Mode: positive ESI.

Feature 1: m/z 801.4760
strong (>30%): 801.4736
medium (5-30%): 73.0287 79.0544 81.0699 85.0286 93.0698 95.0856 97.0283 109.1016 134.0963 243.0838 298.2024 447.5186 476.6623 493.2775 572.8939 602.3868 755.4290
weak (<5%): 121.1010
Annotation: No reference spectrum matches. Formula: undetermined. By mass alone: 134.0963 C9H12N+, 109.1016 C8H13+, 97.0283 C5H5O2+, 95.0856 C7H11+, 93.0698 C7H9+, 85.0286 C4H5O2+, 81.0699 C6H9+, 79.0544 C6H7+, 73.0287 C3H5O2+. RT 11.0 min.

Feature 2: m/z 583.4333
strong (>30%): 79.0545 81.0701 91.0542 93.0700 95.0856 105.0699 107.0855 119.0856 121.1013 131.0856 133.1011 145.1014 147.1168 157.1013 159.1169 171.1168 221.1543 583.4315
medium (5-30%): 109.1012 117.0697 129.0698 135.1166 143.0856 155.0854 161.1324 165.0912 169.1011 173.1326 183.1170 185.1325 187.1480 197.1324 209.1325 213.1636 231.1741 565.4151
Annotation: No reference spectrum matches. Candidate ion formulas, none certain: C32H59N2O7+ 0.26. By mass alone: 173.1326 C13H17+, 171.1168 C13H15+, 169.1011 C13H13+, 165.0912 C10H13O2+, 161.1324 C12H17+, 159.1169 C12H15+, 157.1013 C12H13+, 155.0854 C12H11+, 147.1168 C11H15+, 145.1014 C11H13+, 143.0856 C11H11+, 135.1166 C10H15+, 133.1011 C10H13+, 131.0856 C10H11+, 129.0698 C10H9+, 119.0856 C9H11+, 117.0697 C9H9+, 109.1012 C8H13+, 107.0855 C8H11+, 105.0699 C8H9+, 95.0856 C7H11+, 93.0700 C7H9+, 91.0542 C7H7+, 81.0701 C6H9+, 79.0545 C6H7+. Possible markers: 91.0542 (benzyl or tropylium). RT 11.0 min.

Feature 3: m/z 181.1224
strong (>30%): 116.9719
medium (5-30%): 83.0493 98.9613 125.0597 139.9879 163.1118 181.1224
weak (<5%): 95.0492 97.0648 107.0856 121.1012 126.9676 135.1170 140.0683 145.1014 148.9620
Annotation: Ion formula probably C11H17O2+. The call may need more than this one scan. Some main peaks are unassigned, so the spectrum may be mixed. RT 11.1 min.

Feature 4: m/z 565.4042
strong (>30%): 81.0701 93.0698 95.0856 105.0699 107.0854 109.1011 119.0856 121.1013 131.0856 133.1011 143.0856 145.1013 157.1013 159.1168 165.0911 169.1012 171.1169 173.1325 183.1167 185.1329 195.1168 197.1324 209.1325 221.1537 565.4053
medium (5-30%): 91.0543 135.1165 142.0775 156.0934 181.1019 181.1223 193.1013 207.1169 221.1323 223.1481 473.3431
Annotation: [M+H]+ of C40H52O2; a weak lead is CC(C#CC1=C(C)CC(O)CC1(C)C)=CC=CC(C)=CC=CC=C(C)C=CC=C(C)C#CC1C(C)=CC(O)CC1(C)C or something close to it. Likely class: Prenol lipids. RT 11.1 min.
Structure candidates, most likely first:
- violaxanthin, CC(C=CC=C(C)C=CC12OC1(C)CC(O)CC2(C)C)=CC=CC=C(C)C=CC=C(C)C=CC12OC1(C)CC(O)CC2(C)C as [M+H-2H2O]+ 0.05
- CC(C#CC1=C(C)CC(O)CC1(C)C)=CC=CC(C)=CC=CC=C(C)C=CC=C(C)C#CC1C(C)=CC(O)CC1(C)C as [M+H]+ 0.05
- other 0.90
Peak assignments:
- 81.0701 C6H9+
- 91.0543 C7H7+
- 93.0698 C7H9+
- 95.0856 C7H11+
- 105.0699 C8H9+
- 107.0854 C8H11+
- 109.1011 C8H13+
- 119.0856 C9H11+
- 131.0856 C10H11+
- 133.1011 C10H13+
- 135.1165 C10H15+
- 142.0775 C11H10+•
- 143.0856 C11H11+
- 145.1013 C11H13+
- 156.0934 C12H12+•
- 157.1013 C12H13+
- 159.1168 C12H15+
- 165.0911 C10H13O2+
- 169.1012 C13H13+
- 171.1169 C13H15+
- 173.1325 C13H17+
- 181.1019 C14H13+
- 181.1223 C11H17O2+
- 183.1167 C14H15+
- 185.1329 C14H17+
- 193.1013 C15H13+
- 195.1168 C15H15+
- 197.1324 C15H17+
- 207.1169 C16H15+
- 209.1325 C16H17+
- 221.1323 C17H17+
- 221.1537 C14H21O2+
- 223.1481 C17H19+
- 473.3431 C33H45O2+
- 565.4053 precursor

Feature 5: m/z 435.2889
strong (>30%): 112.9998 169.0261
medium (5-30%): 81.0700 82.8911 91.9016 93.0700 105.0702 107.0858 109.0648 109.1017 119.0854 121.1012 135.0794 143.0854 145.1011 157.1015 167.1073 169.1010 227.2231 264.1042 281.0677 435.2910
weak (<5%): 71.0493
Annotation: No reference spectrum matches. Formula: undetermined. By mass alone: 169.1010 C13H13+, 167.1073 C10H15O2+, 157.1015 C12H13+, 145.1011 C11H13+, 143.0854 C11H11+, 119.0854 C9H11+, 109.1017 C8H13+, 109.0648 C7H9O+, 107.0858 C8H11+, 105.0702 C8H9+, 93.0700 C7H9+, 81.0700 C6H9+. RT 11.1 min.

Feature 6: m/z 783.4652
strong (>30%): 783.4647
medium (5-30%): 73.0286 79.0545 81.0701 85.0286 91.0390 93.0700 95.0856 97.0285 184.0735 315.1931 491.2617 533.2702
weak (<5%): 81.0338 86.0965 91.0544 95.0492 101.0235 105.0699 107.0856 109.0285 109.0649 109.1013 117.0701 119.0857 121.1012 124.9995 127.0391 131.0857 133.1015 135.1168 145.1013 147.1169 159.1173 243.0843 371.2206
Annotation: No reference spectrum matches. Formula: undetermined. By mass alone: 159.1173 C12H15+, 147.1169 C11H15+, 145.1013 C11H13+, 135.1168 C10H15+, 133.1015 C10H13+, 131.0857 C10H11+, 127.0391 C6H7O3+, 119.0857 C9H11+, 117.0701 C9H9+, 109.1013 C8H13+, 109.0649 C7H9O+, 109.0285 C6H5O2+, 107.0856 C8H11+, 105.0699 C8H9+, 101.0235 C4H5O3+, 97.0285 C5H5O2+, 95.0856 C7H11+, 95.0492 C6H7O+, 93.0700 C7H9+, 91.0544 C7H7+, 91.0390 C3H7O3+, 86.0965 C5H12N+, 85.0286 C4H5O2+, 81.0701 C6H9+, 81.0338 C5H5O+, 79.0545 C6H7+, 73.0286 C3H5O2+. Possible markers: 91.0544 (benzyl or tropylium). RT 11.1 min.

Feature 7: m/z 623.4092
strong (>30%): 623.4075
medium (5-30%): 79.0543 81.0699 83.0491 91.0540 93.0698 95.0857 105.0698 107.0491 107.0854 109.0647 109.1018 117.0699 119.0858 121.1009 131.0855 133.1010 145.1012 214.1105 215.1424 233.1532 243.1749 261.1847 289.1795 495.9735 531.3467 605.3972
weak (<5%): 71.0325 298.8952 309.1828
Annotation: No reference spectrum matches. Candidate ion formulas, none certain: C42H55O4+ 0.87. Top candidate: [M+H]+ of C42H54O4. Assuming C42H55O4+: main product ions: 605.3972 C42H53O3+, 531.3467 C35H47O4+, 289.1795 C18H25O3+, 261.1847 C17H25O2+, 243.1749 C17H23O+, 233.1532 C15H21O2+, 215.1424 C15H19O+, 145.1012 C11H13+, 133.1010 C10H13+, 131.0855 C10H11+, 119.0858 C9H11+, 117.0699 C9H9+, 109.1018 C8H13+, 109.0647 C7H9O+, 107.0854 C8H11+, 107.0491 C7H7O+, 105.0698 C8H9+, 95.0857 C7H11+, 93.0698 C7H9+, 91.0540 C7H7+, 83.0491 C5H7O+, 81.0699 C6H9+, 79.0543 C6H7+. Mass differences fit H2O to 605.3972. RT 11.2 min.

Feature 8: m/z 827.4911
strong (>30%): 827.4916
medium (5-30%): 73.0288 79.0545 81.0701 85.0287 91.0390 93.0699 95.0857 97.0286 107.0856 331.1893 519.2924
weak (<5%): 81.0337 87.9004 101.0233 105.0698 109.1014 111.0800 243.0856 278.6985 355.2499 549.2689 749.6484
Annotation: Ion C45H72NaO12+, likely [M+Na]+ of C45H72O12; structure open. This ion alone may not settle the call. RT 11.2 min.
Peak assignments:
- 73.0288 C3H5O2+
- 79.0545 C6H7+
- 81.0337 C5H5O+
- 81.0701 C6H9+
- 85.0287 C4H5O2+
- 91.0390 C3H7O3+
- 93.0699 C7H9+
- 95.0857 C7H11+
- 97.0286 C5H5O2+
- 101.0233 C4H5O3+
- 105.0698 C8H9+
- 107.0856 C8H11+
- 109.1014 C8H13+
- 111.0800 C7H11O+
- 243.0856 C11H15O6+
- 519.2924 C27H44NaO8+
- 827.4916 precursor

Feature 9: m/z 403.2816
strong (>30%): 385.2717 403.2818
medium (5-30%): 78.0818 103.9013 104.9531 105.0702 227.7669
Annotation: Ion formula probably C23H40NaO4+. This ion alone may not settle the call. RT 11.2 min.
Peak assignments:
- 105.0702 C8H9+
- 385.2717 C23H38NaO3+
- 403.2818 precursor

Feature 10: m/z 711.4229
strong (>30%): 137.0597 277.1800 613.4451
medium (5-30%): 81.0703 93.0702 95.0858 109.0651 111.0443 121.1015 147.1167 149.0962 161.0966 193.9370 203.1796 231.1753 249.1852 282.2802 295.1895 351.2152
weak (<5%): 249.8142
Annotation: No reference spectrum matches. Formula: undetermined. Mass differences fit H3PO4 to 613.4451. By mass alone: 149.0962 C10H13O+, 147.1167 C11H15+, 111.0443 C6H7O2+, 109.0651 C7H9O+, 95.0858 C7H11+, 93.0702 C7H9+, 81.0703 C6H9+. RT 11.2 min.

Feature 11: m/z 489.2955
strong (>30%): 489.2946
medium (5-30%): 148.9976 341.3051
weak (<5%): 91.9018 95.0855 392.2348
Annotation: Ion formula probably C23H47NaO7P+. RT 11.3 min.
Peak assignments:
- 95.0855 C7H11+
- 148.9976 C2H7NaO4P+
- 341.3051 C21H41O3+
- 489.2946 precursor

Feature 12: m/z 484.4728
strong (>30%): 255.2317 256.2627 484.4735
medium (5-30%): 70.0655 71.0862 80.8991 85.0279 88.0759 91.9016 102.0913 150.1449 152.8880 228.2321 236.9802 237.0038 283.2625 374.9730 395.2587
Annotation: Ion formula probably C30H62NO3+. RT 11.3 min.
Peak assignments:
- 70.0655 C4H8N+
- 71.0862 C5H11+
- 85.0279 C4H5O2+
- 88.0759 C4H10NO+
- 102.0913 C5H12NO+
- 228.2321 C14H30NO+
- 255.2317 C16H31O2+
- 256.2627 C16H34NO+
- 283.2625 C18H35O2+
- 484.4735 precursor

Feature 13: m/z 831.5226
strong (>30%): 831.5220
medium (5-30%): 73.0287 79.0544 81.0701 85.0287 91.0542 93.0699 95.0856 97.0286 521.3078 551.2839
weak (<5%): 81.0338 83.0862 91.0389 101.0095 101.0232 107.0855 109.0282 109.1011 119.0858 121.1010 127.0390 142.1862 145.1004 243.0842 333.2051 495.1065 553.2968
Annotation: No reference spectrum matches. Formula: undetermined. By mass alone: 127.0390 C6H7O3+, 119.0858 C9H11+, 109.1011 C8H13+, 109.0282 C6H5O2+, 107.0855 C8H11+, 101.0232 C4H5O3+, 97.0286 C5H5O2+, 95.0856 C7H11+, 93.0699 C7H9+, 91.0542 C7H7+, 91.0389 C3H7O3+, 85.0287 C4H5O2+, 81.0701 C6H9+, 81.0338 C5H5O+, 79.0544 C6H7+, 73.0287 C3H5O2+. Possible markers: 91.0542 (benzyl or tropylium). RT 11.3 min.

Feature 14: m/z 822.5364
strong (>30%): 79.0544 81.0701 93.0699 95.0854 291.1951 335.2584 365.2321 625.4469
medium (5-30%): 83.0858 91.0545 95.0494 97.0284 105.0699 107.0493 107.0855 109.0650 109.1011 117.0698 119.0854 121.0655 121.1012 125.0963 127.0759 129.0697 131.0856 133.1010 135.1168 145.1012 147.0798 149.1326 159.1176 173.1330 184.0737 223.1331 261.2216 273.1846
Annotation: Ion C45H76NO12+, likely [M+NH4]+ of C45H72O12; structure open. RT 11.3 min.
Peak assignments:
- 79.0544 C6H7+
- 81.0701 C6H9+
- 83.0858 C6H11+
- 91.0545 C7H7+
- 93.0699 C7H9+
- 95.0494 C6H7O+
- 95.0854 C7H11+
- 97.0284 C5H5O2+
- 105.0699 C8H9+
- 107.0493 C7H7O+
- 107.0855 C8H11+
- 109.0650 C7H9O+
- 109.1011 C8H13+
- 117.0698 C9H9+
- 119.0854 C9H11+
- 121.0655 C8H9O+
- 125.0963 C8H13O+
- 127.0759 C7H11O2+
- 129.0697 C10H9+
- 131.0856 C10H11+
- 133.1010 C10H13+
- 135.1168 C10H15+
- 145.1012 C11H13+
- 147.0798 C10H11O+
- 149.1326 C11H17+
- 159.1176 C12H15+
- 173.1330 C13H17+
- 223.1331 C13H19O3+
- 261.2216 C18H29O+
- 273.1846 C18H25O2+
- 291.1951 C18H27O3+
- 335.2584 C21H35O3+
- 365.2321 C21H33O5+
- 625.4469 C39H61O6+

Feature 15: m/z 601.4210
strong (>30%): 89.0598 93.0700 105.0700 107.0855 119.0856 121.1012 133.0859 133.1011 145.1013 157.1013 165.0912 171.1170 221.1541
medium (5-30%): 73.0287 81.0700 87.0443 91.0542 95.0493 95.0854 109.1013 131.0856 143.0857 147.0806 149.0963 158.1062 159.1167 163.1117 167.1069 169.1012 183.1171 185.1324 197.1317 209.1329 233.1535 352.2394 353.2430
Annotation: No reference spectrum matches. Formula: undetermined. By mass alone: 171.1170 C13H15+, 169.1012 C13H13+, 167.1069 C10H15O2+, 165.0912 C10H13O2+, 163.1117 C11H15O+, 159.1167 C12H15+, 157.1013 C12H13+, 149.0963 C10H13O+, 145.1013 C11H13+, 143.0857 C11H11+, 133.1011 C10H13+, 133.0859 C6H13O3+, 131.0856 C10H11+, 119.0856 C9H11+, 109.1013 C8H13+, 107.0855 C8H11+, 105.0700 C8H9+, 95.0854 C7H11+, 95.0493 C6H7O+, 93.0700 C7H9+, 91.0542 C7H7+, 89.0598 C4H9O2+, 87.0443 C4H7O2+, 81.0700 C6H9+, 73.0287 C3H5O2+. Possible markers: 133.0859 (polyethylene glycol unit), 91.0542 (benzyl or tropylium), 89.0598 (polyethylene glycol unit). RT 11.4 min.

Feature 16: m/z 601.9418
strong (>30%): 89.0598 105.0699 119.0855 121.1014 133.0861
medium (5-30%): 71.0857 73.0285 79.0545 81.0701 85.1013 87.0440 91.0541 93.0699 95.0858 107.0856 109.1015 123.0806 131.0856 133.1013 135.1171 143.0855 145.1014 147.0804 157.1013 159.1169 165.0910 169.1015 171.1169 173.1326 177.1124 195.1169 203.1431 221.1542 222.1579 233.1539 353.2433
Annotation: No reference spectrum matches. Formula: undetermined. By mass alone: 173.1326 C13H17+, 171.1169 C13H15+, 169.1015 C13H13+, 159.1169 C12H15+, 157.1013 C12H13+, 145.1014 C11H13+, 143.0855 C11H11+, 135.1171 C10H15+, 133.1013 C10H13+, 133.0861 C6H13O3+, 131.0856 C10H11+, 123.0806 C8H11O+, 119.0855 C9H11+, 109.1015 C8H13+, 107.0856 C8H11+, 105.0699 C8H9+, 95.0858 C7H11+, 93.0699 C7H9+, 91.0541 C7H7+, 89.0598 C4H9O2+, 87.0440 C4H7O2+, 85.1013 C6H13+, 81.0701 C6H9+, 79.0545 C6H7+, 73.0285 C3H5O2+, 71.0857 C5H11+. Possible markers: 133.0861 (polyethylene glycol unit), 89.0598 (polyethylene glycol unit). RT 11.4 min.

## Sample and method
The study covers: Homo sapiens, Solanum lycopersicum
Instrument: Q Exactive
Method: C18-polar chromatography, positive mode, Q Exactive
Group: mixture percent fecal 1_fecal 2_tomato_serum: 0_0_75_25
Extract: 70/30 methanol/water, SPE
Material: mixture of extracts
Project: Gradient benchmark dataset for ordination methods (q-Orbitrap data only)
